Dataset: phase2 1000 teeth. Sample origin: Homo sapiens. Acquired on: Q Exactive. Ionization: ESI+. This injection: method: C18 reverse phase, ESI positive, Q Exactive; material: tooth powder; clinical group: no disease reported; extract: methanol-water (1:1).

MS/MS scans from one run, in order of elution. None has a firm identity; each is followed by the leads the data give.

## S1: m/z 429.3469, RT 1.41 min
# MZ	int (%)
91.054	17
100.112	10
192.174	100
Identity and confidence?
Best ion formula, uncertain: C27H45N2O2+.
Assigned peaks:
- 91.054 = C7H7+
- 100.112 = C6H14N+
- 192.174 = C13H22N+

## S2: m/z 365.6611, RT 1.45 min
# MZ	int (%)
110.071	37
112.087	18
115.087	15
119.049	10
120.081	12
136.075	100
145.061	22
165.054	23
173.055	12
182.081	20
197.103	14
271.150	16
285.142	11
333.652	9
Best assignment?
Low-mass fragments fit 145.061 C5H9N2O3+, 136.075 C8H10NO+, 120.081 C8H10N+, 115.087 C5H11N2O+, 112.087 C5H10N3+, 110.071 C5H8N3+. No confident formula. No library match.

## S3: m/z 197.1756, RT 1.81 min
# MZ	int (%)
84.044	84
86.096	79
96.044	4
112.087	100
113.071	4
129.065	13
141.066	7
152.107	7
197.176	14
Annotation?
Likely formula C10H20N4 ([M+H]+, ion C10H21N4+).
Assigned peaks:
- 86.096 = C5H12N+
- 112.087 = C5H10N3+ (C5H11N lost)
- 197.176 = precursor

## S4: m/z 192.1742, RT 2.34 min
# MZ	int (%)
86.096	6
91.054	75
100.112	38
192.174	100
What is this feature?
[M]+ of C13H22N; a weak lead is Benzyl-triethylammonium, CC[N+](CC)(CC)Cc1ccccc1 or something close to it. Likely class: Benzene and substituted derivatives.
Assigned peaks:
- 86.096 = C5H12N+
- 91.054 = C7H7+
- 100.112 = C6H14N+ (C7H8 lost)
- 192.174 = precursor
Ranked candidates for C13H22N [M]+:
- 0.47 Benzyl-triethylammonium, CC[N+](CC)(CC)Cc1ccccc1
- 0.53 none of these

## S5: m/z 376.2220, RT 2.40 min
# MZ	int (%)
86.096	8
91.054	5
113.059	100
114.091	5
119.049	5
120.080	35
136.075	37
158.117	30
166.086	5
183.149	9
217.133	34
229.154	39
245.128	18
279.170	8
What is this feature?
Ranked ion formulas (unconfirmed): C20H30N3O4+ (score 0.54, explains 96%). If right, neutral C20H29N3O4, [M+H]+. Assuming C20H30N3O4+: fragment formulas: 279.170 C15H23N2O3+, 245.128 C14H17N2O2+, 229.154 C11H21N2O3+, 217.133 C13H17N2O+, 183.149 C10H19N2O+, 166.086 C9H12NO2+, 158.117 C8H16NO2+, 136.075 C8H10NO+, 120.080 C8H10N+, 119.049 C8H7O+, 114.091 C6H12NO+, 113.059 C6H9O2+, 91.054 C7H7+, 86.096 C5H12N+. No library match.

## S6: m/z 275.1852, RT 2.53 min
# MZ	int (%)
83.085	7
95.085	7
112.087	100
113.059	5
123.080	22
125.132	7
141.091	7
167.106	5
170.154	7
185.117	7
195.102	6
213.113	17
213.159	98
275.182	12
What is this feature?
Best ion formula, uncertain: C15H23N4O+. A better scan would help confirm this.
Assigned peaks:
- 83.085 = C6H11+
- 95.085 = C7H11+
- 112.087 = C5H10N3+
- 123.080 = C8H11O+
- 125.132 = C9H17+
- 170.154 = C10H20NO+
- 213.113 = C12H13N4+ (C3H10O lost)
Ranked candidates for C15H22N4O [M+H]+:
- 0.12 CNC(=N)NCCCCNC(=O)C=Cc1ccccc1 (in silico)
- 0.88 none of these

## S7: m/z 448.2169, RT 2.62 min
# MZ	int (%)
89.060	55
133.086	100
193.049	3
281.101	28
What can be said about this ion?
Best ion formula, uncertain: C20H34NO10+.
Assigned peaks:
- 89.060 = C4H9O2+
- 133.086 = C6H13O3+

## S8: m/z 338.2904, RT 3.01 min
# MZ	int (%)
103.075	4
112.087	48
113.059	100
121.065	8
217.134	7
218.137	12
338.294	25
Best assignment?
Low-mass fragments fit 121.065 C8H9O+, 113.059 C6H9O2+, 112.087 C5H10N3+. No confident formula. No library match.

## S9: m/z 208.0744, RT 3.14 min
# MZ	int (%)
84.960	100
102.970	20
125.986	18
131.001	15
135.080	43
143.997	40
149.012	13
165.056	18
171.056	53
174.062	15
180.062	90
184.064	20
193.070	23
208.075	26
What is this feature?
Probably not a sample metabolite as such: calcium adduct ion, CaC8H17O2Na+.

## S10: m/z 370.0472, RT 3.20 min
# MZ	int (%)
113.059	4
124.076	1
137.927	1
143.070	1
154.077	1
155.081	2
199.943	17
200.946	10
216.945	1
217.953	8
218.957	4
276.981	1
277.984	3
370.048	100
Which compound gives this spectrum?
Reads as inorganic or metal-containing ion.

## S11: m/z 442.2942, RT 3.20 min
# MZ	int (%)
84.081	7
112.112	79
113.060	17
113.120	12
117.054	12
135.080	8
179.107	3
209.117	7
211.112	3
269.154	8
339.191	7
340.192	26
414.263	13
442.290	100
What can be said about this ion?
Neutral losses: C2H4 to 414.263. Low-mass fragments fit 117.054 C5H9O3+, 113.060 C6H9O2+, 112.112 C7H14N+, 84.081 C5H10N+. No confident formula. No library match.

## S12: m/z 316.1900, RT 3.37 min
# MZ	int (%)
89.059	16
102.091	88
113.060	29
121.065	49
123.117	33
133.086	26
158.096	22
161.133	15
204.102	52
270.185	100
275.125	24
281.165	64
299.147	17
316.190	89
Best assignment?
Likely formula C19H25NO3 ([M+H]+, ion C19H26NO3+).
Assigned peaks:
- 102.091 = C5H12NO+
- 113.060 = C6H9O2+
- 121.065 = C8H9O+
- 123.117 = C9H15+
- 158.096 = C11H12N+
- 161.133 = C12H17+
- 204.102 = C12H14NO2+
- 270.185 = C18H24NO+ (CH2O2 lost)
- 316.190 = precursor
Ranked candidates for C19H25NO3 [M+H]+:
- 0.17 Mitiglinide, O=C(O)C(CC(=O)N1CC2CCCCC2C1)Cc1ccccc1
- 0.06 CC(C(=O)O)c1ccc(NC(=O)C2CC2C2CCCCC2)cc1
- 0.77 none of these

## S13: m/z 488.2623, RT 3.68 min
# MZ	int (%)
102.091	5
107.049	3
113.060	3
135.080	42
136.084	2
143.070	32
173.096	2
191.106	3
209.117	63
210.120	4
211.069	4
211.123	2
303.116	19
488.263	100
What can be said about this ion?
Best ion formula, uncertain: C27H38NO7+. A better scan would help confirm this.
Assigned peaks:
- 102.091 = C5H12NO+
- 107.049 = C7H7O+
- 113.060 = C6H9O2+
- 135.080 = C9H11O+
- 143.070 = C7H11O3+
- 191.106 = C12H15O2+
- 209.117 = C12H17O3+
- 488.263 = precursor

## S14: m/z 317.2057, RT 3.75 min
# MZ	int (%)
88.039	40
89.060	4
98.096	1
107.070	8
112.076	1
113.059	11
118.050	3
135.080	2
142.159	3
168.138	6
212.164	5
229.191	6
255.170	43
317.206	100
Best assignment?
Likely formula C15H28N2O5 ([M+H]+, ion C15H29N2O5+). A better scan would help confirm this.
Assigned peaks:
- 88.039 = C3H6NO2+
- 89.060 = C4H9O2+
- 107.070 = C4H11O3+
- 113.059 = C6H9O2+
- 118.050 = C4H8NO3+
- 135.080 = C9H11O+
- 142.159 = C9H20N+
- 168.138 = C10H18NO+
- 212.164 = C12H22NO2+
- 229.191 = C12H25N2O2+ (C3H4O3 lost)
- 255.170 = C13H23N2O3+ (C2H6O2 lost)
- 317.206 = precursor

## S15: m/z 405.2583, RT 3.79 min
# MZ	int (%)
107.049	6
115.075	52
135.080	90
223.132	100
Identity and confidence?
Low-mass fragments fit 135.080 C9H11O+, 115.075 C6H11O2+, 107.049 C7H7O+. No confident formula. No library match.

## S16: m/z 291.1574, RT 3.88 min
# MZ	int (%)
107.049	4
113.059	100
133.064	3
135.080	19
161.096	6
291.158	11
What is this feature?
Best ion formula, uncertain: C15H24NaO4+. This ion alone may not settle the call.
Assigned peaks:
- 113.059 = C6H9O2+
- 135.080 = C9H11O+
- 161.096 = C11H13O+
- 291.158 = precursor

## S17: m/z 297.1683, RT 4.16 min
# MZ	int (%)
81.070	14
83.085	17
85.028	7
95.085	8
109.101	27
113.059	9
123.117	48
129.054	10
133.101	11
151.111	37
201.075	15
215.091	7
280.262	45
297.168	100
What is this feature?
Best ion formula, uncertain: C16H25O5+.
Assigned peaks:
- 81.070 = C6H9+
- 83.085 = C6H11+
- 85.028 = C4H5O2+
- 95.085 = C7H11+
- 109.101 = C8H13+
- 113.059 = C6H9O2+
- 123.117 = C9H15+
- 129.054 = C6H9O3+
- 133.101 = C10H13+
- 151.111 = C10H15O+
- 201.075 = C9H13O5+ (C7H12 lost)
- 215.091 = C10H15O5+ (C6H10 lost)
- 297.168 = precursor

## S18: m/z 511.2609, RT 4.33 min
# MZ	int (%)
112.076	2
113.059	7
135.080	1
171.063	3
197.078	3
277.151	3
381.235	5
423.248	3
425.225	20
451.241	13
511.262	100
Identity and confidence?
Neutral losses: C2H4O2 to 451.241. Low-mass fragments fit 113.059 C6H9O2+, 112.076 C6H10NO+. No confident formula. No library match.

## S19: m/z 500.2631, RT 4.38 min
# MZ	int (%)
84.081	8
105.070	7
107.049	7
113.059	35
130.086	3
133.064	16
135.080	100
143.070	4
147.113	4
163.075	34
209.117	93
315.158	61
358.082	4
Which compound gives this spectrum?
Best ion formula, uncertain: C28H38NO7+.
Assigned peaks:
- 84.081 = C5H10N+
- 105.070 = C8H9+
- 107.049 = C7H7O+
- 113.059 = C6H9O2+
- 133.064 = C9H9O+
- 135.080 = C9H11O+
- 163.075 = C10H11O2+
- 209.117 = C12H17O3+
- 315.158 = C19H23O4+
Ranked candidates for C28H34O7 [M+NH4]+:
- 0.13 CC(C)(c1ccc(O)cc1)c1ccc(OCC(O)COCOCC(O)COc2ccccc2)cc1
- 0.87 none of these

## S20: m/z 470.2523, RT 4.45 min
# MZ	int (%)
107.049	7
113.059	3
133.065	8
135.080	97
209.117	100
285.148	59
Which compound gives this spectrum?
[M+NH4]+ of C27H32O6, probably CC(C)(c1ccc(OCC(O)CO)cc1)c1ccc(OCC(O)COc2ccccc2)cc1. Likely class: Benzene and substituted derivatives.
Assigned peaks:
- 107.049 = C7H7O+ from *COc1ccccc1
- 133.065 = C9H9O+
- 135.080 = C9H11O+
- 209.117 = C12H17O3+ from *C(C)(C)c1ccc(OCC(O)CO)cc1
- 285.148 = C18H21O3+
Ranked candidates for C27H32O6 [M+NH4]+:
- 0.78 CC(C)(c1ccc(OCC(O)CO)cc1)c1ccc(OCC(O)COc2ccccc2)cc1
- 0.22 none of these

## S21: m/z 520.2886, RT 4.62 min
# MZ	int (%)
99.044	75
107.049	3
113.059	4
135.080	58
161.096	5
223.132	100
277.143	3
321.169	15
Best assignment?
Likely formula C28H38O8 ([M+NH4]+, ion C28H42NO8+). Likely class: Benzene and substituted derivatives. A better scan would help confirm this.
Assigned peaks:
- 99.044 = C5H7O2+
- 135.080 = C9H11O+
- 161.096 = C11H13O+
- 223.132 = C13H19O3+
- 321.169 = C18H25O5+
Ranked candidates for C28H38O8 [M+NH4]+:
- 0.15 C=CC(=O)OCCOCCOc1ccc(C(C)(C)c2ccc(OCCOCCOCCO)cc2)cc1 (in silico)
- 0.85 none of these

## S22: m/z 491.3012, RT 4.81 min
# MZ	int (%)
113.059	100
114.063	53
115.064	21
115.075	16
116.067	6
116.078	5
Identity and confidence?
Low-mass fragments fit 115.075 C6H11O2+, 113.059 C6H9O2+. No confident formula. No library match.

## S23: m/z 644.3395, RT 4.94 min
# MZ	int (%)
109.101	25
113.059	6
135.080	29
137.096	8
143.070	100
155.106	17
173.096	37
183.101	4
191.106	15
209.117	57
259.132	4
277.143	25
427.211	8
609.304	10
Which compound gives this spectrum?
Best ion formula, uncertain: C33H51NNaO10+. This ion alone may not settle the call.
Assigned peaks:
- 109.101 = C8H13+
- 113.059 = C6H9O2+
- 135.080 = C9H11O+
- 137.096 = C9H13O+
- 143.070 = C7H11O3+
- 155.106 = C9H15O2+
- 173.096 = C12H13O+
- 191.106 = C12H15O2+
- 209.117 = C12H17O3+
- 259.132 = C16H19O3+
- 277.143 = C16H21O4+
- 427.211 = C25H31O6+

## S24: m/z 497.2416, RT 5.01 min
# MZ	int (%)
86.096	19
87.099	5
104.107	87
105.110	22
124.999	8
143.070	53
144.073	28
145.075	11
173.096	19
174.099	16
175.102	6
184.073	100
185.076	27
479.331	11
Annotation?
Low-mass fragments fit 143.070 C7H11O3+, 104.107 C5H14NO+, 86.096 C5H12N+. No confident formula. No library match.

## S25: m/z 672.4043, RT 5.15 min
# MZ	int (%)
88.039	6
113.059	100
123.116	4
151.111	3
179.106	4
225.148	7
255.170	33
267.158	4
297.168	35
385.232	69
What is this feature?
Best ion formula, uncertain: C33H58N3O11+.
Assigned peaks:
- 88.039 = C3H6NO2+
- 113.059 = C6H9O2+
- 123.116 = C9H15+
- 179.106 = C11H15O2+
- 225.148 = C13H21O3+
- 255.170 = C13H23N2O3+
- 267.158 = C15H23O4+
- 297.168 = C16H25O5+
- 385.232 = C19H33N2O6+

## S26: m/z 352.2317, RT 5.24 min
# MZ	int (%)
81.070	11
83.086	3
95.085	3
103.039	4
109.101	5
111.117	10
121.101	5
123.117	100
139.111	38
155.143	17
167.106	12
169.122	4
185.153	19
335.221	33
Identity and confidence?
Best ion formula, uncertain: C16H34NO7+. This spectrum alone may not be enough to confirm it.
Assigned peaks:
- 81.070 = C6H9+
- 109.101 = C8H13+
- 111.117 = C8H15+
- 121.101 = C9H13+
- 123.117 = C9H15+
- 139.111 = C9H15O+
- 155.143 = C10H19O+
- 167.106 = C10H15O2+
- 185.153 = C11H21O2+

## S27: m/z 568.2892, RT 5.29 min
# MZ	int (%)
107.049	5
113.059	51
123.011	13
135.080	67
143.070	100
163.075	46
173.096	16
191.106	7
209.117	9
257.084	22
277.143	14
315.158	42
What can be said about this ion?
Ranked ion formulas (unconfirmed): C32H42NO8+ (score 0.69, explains 94%). Assuming C32H42NO8+: fragment formulas: 315.158 C19H23O4+, 277.143 C16H21O4+, 209.117 C12H17O3+, 191.106 C12H15O2+, 173.096 C12H13O+, 163.075 C10H11O2+, 143.070 C7H11O3+, 135.080 C9H11O+, 113.059 C6H9O2+, 107.049 C7H7O+. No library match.

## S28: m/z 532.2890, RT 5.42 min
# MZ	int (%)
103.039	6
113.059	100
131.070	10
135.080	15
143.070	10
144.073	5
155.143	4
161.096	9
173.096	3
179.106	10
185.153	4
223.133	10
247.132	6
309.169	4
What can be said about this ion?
Likely formula C29H38O8 ([M+NH4]+, ion C29H42NO8+). Likely class: Benzene and substituted derivatives.
Assigned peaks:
- 103.039 = C4H7O3+
- 113.059 = C6H9O2+
- 131.070 = C6H11O3+
- 135.080 = C9H11O+
- 143.070 = C7H11O3+
- 155.143 = C10H19O+
- 161.096 = C11H13O+
- 179.106 = C11H15O2+
- 223.133 = C13H19O3+
- 247.132 = C15H19O3+

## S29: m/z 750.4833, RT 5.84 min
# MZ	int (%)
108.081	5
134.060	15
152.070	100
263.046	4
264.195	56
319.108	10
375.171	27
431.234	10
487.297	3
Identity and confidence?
Low-mass fragments fit 152.070 C8H10NO2+, 108.081 C7H10N+. Ranked ion formulas (unconfirmed): C45H69NO6P+ (score 0.13, explains 100%). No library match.
